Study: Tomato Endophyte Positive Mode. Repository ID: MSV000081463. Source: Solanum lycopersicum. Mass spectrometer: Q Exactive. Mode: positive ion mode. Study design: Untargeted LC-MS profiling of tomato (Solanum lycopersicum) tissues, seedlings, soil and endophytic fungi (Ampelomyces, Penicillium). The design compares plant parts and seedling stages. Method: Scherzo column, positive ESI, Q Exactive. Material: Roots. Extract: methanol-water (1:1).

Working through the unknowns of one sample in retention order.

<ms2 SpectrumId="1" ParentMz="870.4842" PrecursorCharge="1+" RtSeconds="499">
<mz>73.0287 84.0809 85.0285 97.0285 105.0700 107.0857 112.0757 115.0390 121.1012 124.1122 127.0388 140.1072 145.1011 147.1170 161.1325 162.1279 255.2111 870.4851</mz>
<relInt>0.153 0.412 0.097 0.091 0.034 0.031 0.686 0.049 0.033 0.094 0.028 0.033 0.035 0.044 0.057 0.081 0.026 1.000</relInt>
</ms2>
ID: Tentative composition C44H72NO16+. Class: Steroids and steroid derivatives. (p = 0.70).
Peaks:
870.4851: precursor
162.1279: C11H16N+
161.1325: C12H17+
147.1170: C11H15+
145.1011: C11H13+
140.1072: C8H14NO+
127.0388: C6H7O3+
124.1122: C8H14N+
121.1012: C9H13+
115.0390: C5H7O3+
112.0757: C6H10NO+
107.0857: C8H11+
105.0700: C8H9+
97.0285: C5H5O2+
85.0285: C4H5O2+
84.0809: C5H10N+
73.0287: C3H5O2+

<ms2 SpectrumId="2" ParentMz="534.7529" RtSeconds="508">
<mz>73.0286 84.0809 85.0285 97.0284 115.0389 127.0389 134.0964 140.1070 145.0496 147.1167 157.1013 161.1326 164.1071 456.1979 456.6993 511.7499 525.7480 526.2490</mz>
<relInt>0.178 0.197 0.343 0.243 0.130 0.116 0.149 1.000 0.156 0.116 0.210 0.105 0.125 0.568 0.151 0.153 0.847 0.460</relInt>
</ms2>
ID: By mass alone: 164.1071 C10H14NO+, 161.1326 C12H17+, 157.1013 C12H13+, 147.1167 C11H15+, 145.0496 C6H9O4+, 140.1070 C8H14NO+, 134.0964 C9H12N+, 127.0389 C6H7O3+, 115.0389 C5H7O3+, 97.0284 C5H5O2+, 85.0285 C4H5O2+, 84.0809 C5H10N+, 73.0286 C3H5O2+. No formula scored well. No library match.

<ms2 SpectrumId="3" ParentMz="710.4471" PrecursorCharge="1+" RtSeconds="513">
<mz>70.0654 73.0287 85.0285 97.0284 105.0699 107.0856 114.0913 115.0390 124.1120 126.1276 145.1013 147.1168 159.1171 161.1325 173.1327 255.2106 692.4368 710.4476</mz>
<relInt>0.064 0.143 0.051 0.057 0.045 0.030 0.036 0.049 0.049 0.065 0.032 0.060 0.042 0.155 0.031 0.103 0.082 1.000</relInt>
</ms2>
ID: [M+H]+ of C38H63NO11; a weak lead is CC1CCC2(NC1)OC1CC3C4CCC5CC(OC6OC(CO)C(OC7OCC(O)C(O)C7O)C(O)C6O)CCC5(C)C4CCC3(C)C1C2C or something close to it. Class: Steroids and steroid derivatives. (p = 0.51).
Peaks:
710.4476: precursor
692.4368: C38H62NO10+ loss of H2O
255.2106: C19H27+
173.1327: C13H17+
161.1325: C12H17+
159.1171: C12H15+
147.1168: C11H15+
145.1013: C11H13+
126.1276: C8H16N+
124.1120: C8H14N+
115.0390: C5H7O3+
114.0913: C6H12NO+
107.0856: C8H11+
105.0699: C8H9+
97.0284: C5H5O2+
85.0285: C4H5O2+
73.0287: C3H5O2+
70.0654: C4H8N+
Ranked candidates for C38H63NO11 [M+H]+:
CC1CCC2(NC1)OC1CC3C4CCC5CC(OC6OC(CO)C(OC7OCC(O)C(O)C7O)C(O)C6O)CCC5(C)C4CCC3(C)C1C2C 0.33
CC1CCC2(NC1)OC1CC3C4CCC5CC(OC6OC(CO)C(O)C(OC7OCC(O)C(O)C7O)C6O)CCC5(C)C4CCC3(C)C1C2C 0.04
CC1CCC2(NC1)OC1CC3C4CCC5CC(OC6OC(COC7OCC(O)C(O)C7O)C(O)C(O)C6O)CCC5(C)C4CCC3(C)C1C2C 0.03
none of these 0.60
